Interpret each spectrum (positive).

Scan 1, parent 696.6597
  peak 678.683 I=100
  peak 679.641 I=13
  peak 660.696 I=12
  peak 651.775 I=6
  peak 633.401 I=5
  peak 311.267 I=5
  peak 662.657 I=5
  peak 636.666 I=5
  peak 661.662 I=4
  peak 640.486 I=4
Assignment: Ion formula probably C47H86NO2+. This scan alone may not settle the call. Some main peaks are unassigned, so the spectrum may be mixed. RT 73.8 min.

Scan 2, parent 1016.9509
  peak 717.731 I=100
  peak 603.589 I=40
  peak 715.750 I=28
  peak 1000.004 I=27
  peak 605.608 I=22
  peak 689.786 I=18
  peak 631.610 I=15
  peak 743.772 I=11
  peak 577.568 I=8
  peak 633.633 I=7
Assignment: The ion is C65H126NO6+. Class: Glycerolipids. This scan alone may not settle the call. (p = 0.96). RT 73.9 min.

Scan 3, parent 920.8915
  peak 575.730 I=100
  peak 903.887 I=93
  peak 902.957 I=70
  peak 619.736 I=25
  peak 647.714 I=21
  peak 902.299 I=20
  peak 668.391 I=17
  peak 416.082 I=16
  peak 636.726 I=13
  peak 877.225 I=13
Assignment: Ion formula probably C59H118NO5+. This scan alone may not settle the call. RT 73.9 min.

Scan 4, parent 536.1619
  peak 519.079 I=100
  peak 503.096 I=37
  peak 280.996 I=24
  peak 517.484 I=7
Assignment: Likely siloxane background ion. This scan alone may not settle the call. (p = 0.93). RT 74.0 min.

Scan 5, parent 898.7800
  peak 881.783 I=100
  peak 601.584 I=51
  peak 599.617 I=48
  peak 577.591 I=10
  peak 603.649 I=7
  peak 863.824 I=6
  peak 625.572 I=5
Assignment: Ion formula probably C57H104NO6+. (p = 0.78). RT 74.1 min.

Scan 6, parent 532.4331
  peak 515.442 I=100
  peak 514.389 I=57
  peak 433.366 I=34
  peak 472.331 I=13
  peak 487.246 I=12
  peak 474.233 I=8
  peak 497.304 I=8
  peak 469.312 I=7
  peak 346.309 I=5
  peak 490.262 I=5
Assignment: Ion formula probably C33H58NO4+. This scan alone may not settle the call. Some main peaks are unassigned, so the spectrum may be mixed. RT 74.2 min.

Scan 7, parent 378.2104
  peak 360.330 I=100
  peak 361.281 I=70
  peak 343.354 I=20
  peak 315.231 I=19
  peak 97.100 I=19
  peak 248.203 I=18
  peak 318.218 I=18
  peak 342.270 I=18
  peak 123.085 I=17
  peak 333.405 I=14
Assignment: No formula scored well. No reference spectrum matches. RT 74.4 min.

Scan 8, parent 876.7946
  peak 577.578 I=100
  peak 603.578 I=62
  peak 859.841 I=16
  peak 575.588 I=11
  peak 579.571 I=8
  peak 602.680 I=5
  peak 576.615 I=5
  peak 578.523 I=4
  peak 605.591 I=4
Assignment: The ion is C55H106NO6+. Class: Glycerolipids. This scan alone may not settle the call. (p = 0.98). RT 74.5 min.

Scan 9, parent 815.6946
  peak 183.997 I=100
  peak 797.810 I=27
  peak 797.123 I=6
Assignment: Ion formula probably C47H96N2O6P+. Some main peaks are unassigned, so the spectrum may be mixed. RT 74.6 min.

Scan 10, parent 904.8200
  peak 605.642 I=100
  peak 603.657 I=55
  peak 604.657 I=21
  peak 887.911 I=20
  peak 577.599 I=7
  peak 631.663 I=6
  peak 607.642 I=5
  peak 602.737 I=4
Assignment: Ion formula probably C57H108NO6+. The selected precursor is its M+2 isotope peak. (p = 0.60). RT 74.6 min.

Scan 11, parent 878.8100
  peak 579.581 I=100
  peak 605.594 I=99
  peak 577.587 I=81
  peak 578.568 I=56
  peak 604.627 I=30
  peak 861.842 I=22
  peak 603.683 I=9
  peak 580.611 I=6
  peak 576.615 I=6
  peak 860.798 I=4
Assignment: The ion is C55H108NO6+. This scan alone may not settle the call. RT 74.6 min.

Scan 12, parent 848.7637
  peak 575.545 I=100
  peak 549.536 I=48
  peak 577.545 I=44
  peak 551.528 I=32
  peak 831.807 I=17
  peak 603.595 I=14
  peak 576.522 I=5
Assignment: The ion is C53H102NO6+. This scan alone may not settle the call. RT 74.7 min.

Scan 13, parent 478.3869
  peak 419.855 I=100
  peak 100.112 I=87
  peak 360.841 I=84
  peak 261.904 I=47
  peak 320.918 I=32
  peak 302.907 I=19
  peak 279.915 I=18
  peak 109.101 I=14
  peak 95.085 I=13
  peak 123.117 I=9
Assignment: Low-mass fragments fit 109.101 C8H13+, 100.112 C6H14N+, 95.085 C7H11+. No formula scored well. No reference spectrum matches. RT 74.7 min.

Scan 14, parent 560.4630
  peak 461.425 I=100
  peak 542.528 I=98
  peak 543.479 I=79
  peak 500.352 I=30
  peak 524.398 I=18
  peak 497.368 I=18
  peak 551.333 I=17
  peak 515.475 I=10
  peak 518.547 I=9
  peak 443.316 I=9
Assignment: The ion is C35H62NO4+. This scan alone may not settle the call. Some main peaks are unassigned, so the spectrum may be mixed. RT 74.9 min.

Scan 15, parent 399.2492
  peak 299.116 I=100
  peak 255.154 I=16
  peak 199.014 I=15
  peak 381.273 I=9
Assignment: The ion is C18H40O7P+. This scan alone may not settle the call. Some main peaks are unassigned, so the spectrum may be mixed. RT 75.0 min.

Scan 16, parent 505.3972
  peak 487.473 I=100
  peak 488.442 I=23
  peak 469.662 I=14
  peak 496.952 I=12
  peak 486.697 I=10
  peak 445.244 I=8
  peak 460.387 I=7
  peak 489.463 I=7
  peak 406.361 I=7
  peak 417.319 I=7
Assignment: Ion formula probably C30H53N2O4+. This scan alone may not settle the call. Some main peaks are unassigned, so the spectrum may be mixed. RT 75.3 min.

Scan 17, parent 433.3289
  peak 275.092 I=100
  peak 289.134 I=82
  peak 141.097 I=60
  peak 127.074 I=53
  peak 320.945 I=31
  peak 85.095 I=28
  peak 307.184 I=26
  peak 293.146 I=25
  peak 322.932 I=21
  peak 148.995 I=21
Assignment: Ion formula probably C27H45O4+. Some main peaks are unassigned, so the spectrum may be mixed. RT 75.3 min.

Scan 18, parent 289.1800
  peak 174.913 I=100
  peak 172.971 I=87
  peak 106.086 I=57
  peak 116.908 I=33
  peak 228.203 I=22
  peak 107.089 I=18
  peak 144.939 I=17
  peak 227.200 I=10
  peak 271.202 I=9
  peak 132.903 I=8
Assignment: No formula scored well. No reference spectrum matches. RT 75.5 min.

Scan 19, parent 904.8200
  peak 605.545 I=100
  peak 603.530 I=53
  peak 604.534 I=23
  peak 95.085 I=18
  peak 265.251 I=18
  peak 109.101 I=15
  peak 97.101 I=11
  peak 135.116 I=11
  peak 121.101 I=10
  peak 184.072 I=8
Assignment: Ion formula probably C57H108NO6+. RT 75.6 min.

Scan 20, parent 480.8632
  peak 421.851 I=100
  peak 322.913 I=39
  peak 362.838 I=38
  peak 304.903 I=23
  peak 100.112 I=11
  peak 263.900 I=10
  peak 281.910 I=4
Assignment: Likely inorganic or metal-containing ion. (p = 0.80). RT 75.7 min.

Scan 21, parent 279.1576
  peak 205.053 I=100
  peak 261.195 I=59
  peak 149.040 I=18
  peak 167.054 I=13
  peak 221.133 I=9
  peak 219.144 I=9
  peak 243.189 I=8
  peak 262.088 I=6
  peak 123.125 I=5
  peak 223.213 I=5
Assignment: The ion is C16H23O4+. This scan alone may not settle the call. Some main peaks are unassigned, so the spectrum may be mixed. RT 75.7 min.

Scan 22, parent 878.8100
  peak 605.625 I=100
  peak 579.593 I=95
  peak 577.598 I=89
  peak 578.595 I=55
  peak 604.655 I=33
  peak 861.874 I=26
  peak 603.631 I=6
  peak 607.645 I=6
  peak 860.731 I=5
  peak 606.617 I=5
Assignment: Ion formula probably C55H108NO6+. This scan alone may not settle the call. RT 75.8 min.

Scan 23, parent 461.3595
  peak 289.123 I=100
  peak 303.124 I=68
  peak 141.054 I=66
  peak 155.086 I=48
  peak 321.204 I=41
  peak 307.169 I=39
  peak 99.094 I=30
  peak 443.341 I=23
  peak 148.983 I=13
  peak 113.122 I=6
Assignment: The ion is C29H49O4+. This scan alone may not settle the call. Some main peaks are unassigned, so the spectrum may be mixed. RT 75.8 min.

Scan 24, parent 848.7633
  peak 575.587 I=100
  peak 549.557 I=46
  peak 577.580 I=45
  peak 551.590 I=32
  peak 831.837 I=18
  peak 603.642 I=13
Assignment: Ion formula probably C53H102NO6+. This scan alone may not settle the call. RT 76.0 min.

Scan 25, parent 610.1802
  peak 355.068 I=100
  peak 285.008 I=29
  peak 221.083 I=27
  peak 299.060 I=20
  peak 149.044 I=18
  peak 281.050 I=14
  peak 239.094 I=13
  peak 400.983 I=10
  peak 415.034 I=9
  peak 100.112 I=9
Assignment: Low-mass fragments fit 149.044 C5H9O5+, 100.112 C6H14N+. No formula scored well. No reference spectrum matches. RT 76.0 min.

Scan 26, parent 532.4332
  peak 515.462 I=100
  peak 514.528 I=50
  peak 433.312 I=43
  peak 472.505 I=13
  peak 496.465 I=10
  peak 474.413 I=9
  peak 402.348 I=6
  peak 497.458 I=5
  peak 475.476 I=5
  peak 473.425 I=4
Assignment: Ion formula probably C33H58NO4+. This scan alone may not settle the call. Some main peaks are unassigned, so the spectrum may be mixed. RT 76.3 min.

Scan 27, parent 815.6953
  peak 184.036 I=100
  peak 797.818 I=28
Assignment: Likely the lipid SM 42:1;O2 (C47H95N2O6P, [M+H]+). (p = 0.77). RT 76.7 min.

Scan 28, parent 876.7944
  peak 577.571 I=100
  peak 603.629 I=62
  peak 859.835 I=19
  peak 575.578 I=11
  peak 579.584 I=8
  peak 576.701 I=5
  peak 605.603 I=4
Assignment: The ion is C55H106NO6+. This scan alone may not settle the call. RT 76.7 min.

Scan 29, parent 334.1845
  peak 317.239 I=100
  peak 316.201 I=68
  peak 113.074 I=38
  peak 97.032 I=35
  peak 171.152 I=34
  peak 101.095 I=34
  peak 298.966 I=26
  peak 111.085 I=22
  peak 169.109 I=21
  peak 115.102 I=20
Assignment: No formula scored well. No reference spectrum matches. RT 76.9 min.

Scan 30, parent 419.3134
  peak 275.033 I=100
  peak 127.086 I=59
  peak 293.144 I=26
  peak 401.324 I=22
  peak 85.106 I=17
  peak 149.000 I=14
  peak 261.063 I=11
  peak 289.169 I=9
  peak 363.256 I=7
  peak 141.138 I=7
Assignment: The ion is C26H43O4+. This scan alone may not settle the call. Some main peaks are unassigned, so the spectrum may be mixed. RT 77.0 min.

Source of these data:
Organism or sample type: Mus musculus
MS platform: LTQ Orbitrap Velos
Time: 2 days
Material: lung
Method: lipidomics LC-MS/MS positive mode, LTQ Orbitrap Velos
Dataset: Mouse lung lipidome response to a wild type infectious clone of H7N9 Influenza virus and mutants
